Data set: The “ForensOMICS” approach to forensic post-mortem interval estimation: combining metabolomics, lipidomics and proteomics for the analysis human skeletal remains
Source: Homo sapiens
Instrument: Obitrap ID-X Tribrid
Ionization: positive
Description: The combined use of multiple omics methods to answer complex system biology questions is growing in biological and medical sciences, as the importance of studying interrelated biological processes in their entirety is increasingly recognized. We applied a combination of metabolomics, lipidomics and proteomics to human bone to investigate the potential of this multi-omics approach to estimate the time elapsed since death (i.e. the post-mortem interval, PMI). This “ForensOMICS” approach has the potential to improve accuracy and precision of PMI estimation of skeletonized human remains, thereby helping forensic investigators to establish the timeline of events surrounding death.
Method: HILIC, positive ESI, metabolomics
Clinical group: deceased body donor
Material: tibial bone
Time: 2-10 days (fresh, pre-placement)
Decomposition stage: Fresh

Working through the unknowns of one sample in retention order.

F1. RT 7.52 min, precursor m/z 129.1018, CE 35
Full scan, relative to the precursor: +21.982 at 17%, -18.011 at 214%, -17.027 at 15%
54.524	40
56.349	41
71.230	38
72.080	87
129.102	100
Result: Ion formula C6H13N2O+; adduct and structure open. A better scan would help confirm this.

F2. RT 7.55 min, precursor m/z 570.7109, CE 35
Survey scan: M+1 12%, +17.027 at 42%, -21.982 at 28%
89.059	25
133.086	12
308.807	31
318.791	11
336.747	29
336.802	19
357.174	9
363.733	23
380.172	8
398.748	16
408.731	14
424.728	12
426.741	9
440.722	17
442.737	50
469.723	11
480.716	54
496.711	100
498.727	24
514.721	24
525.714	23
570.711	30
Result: Reads as inorganic or metal-containing ion. Estimated probability 0.80.

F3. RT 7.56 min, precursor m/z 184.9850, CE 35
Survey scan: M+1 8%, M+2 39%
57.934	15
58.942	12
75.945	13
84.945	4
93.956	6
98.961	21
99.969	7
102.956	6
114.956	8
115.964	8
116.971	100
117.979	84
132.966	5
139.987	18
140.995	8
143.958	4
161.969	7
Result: Reads as inorganic or metal-containing ion. Estimated probability 0.80.

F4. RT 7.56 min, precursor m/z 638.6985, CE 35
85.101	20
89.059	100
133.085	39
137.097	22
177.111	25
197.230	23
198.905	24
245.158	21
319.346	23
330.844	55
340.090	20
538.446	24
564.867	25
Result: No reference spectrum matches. No formula scored well. The spectrum may be mixed.

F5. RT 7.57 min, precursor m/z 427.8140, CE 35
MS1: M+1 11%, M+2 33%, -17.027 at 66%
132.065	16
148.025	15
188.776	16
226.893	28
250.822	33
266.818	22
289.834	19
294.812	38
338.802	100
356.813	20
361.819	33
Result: Reads as inorganic or metal-containing ion. Estimated probability 0.65.

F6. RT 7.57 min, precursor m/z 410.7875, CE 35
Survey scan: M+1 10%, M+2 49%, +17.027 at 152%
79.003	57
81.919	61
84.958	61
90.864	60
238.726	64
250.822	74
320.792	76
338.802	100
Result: Reads as inorganic or metal-containing ion. Estimated probability 0.65.

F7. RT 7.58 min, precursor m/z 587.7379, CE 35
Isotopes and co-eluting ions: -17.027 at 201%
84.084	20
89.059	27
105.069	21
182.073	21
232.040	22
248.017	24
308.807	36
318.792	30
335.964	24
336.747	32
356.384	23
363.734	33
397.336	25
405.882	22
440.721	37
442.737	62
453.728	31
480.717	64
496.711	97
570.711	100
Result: Reads as inorganic or metal-containing ion. Estimated probability 0.80.

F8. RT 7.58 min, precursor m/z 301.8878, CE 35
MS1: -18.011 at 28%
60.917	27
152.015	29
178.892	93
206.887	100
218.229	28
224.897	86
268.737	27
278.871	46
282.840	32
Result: Reads as inorganic or metal-containing ion. Estimated probability 0.80.

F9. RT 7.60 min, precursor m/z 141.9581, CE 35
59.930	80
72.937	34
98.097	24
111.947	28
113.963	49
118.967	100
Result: Reads as inorganic or metal-containing ion. Estimated probability 0.80. The spectrum may be mixed.

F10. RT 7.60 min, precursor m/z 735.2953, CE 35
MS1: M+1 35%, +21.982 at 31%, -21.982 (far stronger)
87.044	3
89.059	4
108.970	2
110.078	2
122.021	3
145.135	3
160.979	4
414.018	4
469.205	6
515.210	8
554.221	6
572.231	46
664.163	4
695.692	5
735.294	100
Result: Best ion formula, uncertain: C34H44N6NaO11+. Estimated probability 0.66.
Annotated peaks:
- 735.294: C34H44N6NaO11+ (precursor)
- 122.021: C4H5NNaO2+
- 89.059: C4H9O2+
- 87.044: C4H7O2+

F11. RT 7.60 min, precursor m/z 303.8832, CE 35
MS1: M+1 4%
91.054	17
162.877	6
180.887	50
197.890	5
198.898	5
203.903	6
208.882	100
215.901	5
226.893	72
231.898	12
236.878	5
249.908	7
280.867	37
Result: Reads as inorganic or metal-containing ion. Estimated probability 0.80.

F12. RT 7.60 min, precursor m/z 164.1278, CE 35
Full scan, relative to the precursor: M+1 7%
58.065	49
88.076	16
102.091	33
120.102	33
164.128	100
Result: [M]+ of C7H18NO3, probably tris(2-hydroxyethyl)-methylazanium, C[N+](CCO)(CCO)CCO. Class: Organonitrogen compounds. Estimated probability 0.75.
Annotated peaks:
- 164.128: C7H18NO3+ (precursor)
- 120.102: C5H14NO2+ loss of C2H4O
- 102.091: C5H12NO+ loss of C2H6O2
- 88.076: C4H10NO+ loss of C3H8O2
- 58.065: C3H8N+
Possible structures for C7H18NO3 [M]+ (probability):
- tris(2-hydroxyethyl)-methylazanium, C[N+](CCO)(CCO)CCO, p=0.75
- something else, p=0.25

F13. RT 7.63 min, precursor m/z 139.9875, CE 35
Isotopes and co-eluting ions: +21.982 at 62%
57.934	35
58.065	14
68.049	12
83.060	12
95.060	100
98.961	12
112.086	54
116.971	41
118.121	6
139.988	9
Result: Reads as inorganic or metal-containing ion. A better scan would help confirm this. Estimated probability 0.78.

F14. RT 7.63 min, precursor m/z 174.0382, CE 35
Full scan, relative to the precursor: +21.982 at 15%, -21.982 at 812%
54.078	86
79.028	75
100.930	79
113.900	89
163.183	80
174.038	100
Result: Ion formula C5H5N5NaO+; adduct and structure open. Another ion of the same compound would help confirm this. Much of the strong signal is not assigned to this ion.

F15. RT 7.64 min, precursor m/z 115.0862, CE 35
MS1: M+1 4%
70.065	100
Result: Likely formula C5H10N2O ([M+H]+, ion C5H11N2O+). Estimated probability 0.75.
Annotated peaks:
- 70.065: C4H8N+ loss of CH3NO
Possible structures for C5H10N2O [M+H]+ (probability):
- prolinamide, NC(=O)C1CCCN1, p=0.11
- 3-aminopiperidin-2-one, NC1CCCNC1=O, p=0.05
- something else, p=0.84

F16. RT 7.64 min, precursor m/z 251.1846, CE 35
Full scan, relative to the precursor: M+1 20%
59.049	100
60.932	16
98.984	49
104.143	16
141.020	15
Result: Best ion formula, uncertain: C12H27O5+. A better scan would help confirm this. Estimated probability 0.72.
Annotated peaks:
- 59.049: C3H7O+
Possible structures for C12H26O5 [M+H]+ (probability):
- Tetrapropylene glycol, CC(O)COC(C)COC(C)COC(C)CO, p=0.26
- something else, p=0.74

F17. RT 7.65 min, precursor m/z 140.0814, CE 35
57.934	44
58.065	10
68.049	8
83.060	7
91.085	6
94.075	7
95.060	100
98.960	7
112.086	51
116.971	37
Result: Likely formula C6H9N3O ([M+H]+, ion C6H10N3O+). Estimated probability 0.76. The spectrum may be mixed.
Annotated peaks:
- 112.086: C5H10N3+ loss of CO
- 95.060: C5H7N2+ loss of CH3NO
- 83.060: C4H7N2+ loss of C2H3NO
- 68.049: C4H6N+ loss of C2H4N2O
- 58.065: C3H8N+ loss of C3H2N2O
Possible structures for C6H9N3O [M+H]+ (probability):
- N-[2-(1H-imidazol-5-yl)ethyl]formamide, O=CNCCc1cnc[nH]1, p=0.35
- something else, p=0.65

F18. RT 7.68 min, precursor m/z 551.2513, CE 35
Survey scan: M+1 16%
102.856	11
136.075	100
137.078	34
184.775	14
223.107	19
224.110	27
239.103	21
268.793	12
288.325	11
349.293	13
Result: Likely formula C25H35N5O9 ([M+H]+, ion C25H36N5O9+). Class: Polypeptides. What was isolated is the M+1 isotope of that ion. Estimated probability 0.84.

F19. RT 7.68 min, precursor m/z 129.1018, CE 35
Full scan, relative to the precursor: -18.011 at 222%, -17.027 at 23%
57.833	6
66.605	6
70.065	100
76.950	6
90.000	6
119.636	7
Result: Likely formula C6H12N2O ([M+H]+, ion C6H13N2O+). Estimated probability 0.73.
Annotated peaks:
- 70.065: C4H8N+ loss of C2H5NO

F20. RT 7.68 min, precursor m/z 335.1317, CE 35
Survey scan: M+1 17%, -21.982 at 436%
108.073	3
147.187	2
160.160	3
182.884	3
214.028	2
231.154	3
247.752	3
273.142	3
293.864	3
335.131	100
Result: Best ion formula, uncertain: C13H20N4NaO5+. A better scan would help confirm this.

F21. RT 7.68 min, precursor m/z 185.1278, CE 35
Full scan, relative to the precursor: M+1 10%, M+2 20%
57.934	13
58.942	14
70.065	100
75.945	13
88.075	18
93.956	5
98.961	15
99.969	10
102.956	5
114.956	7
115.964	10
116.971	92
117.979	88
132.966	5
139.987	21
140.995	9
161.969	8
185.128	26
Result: Likely formula C9H16N2O2 ([M+H]+, ion C9H17N2O2+). Much of the strong signal is not assigned to this ion.

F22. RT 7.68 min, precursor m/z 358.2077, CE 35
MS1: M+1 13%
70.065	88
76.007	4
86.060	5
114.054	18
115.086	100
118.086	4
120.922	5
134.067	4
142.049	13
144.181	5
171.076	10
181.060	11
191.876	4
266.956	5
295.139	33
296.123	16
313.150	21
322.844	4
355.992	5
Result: Best ion formula, uncertain: C15H28N5O5+. A better scan would help confirm this. Estimated probability 0.70.
Annotated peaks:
- 313.150: C13H21N4O5+ loss of C2H7N
- 295.139: C13H19N4O4+ loss of C2H9NO
- 181.060: C8H9N2O3+
- 171.076: C7H11N2O3+
- 142.049: C6H8NO3+
- 118.086: C5H12NO2+
- 115.086: C5H11N2O+
- 114.054: C5H8NO2+
- 86.060: C4H8NO+
- 70.065: C4H8N+
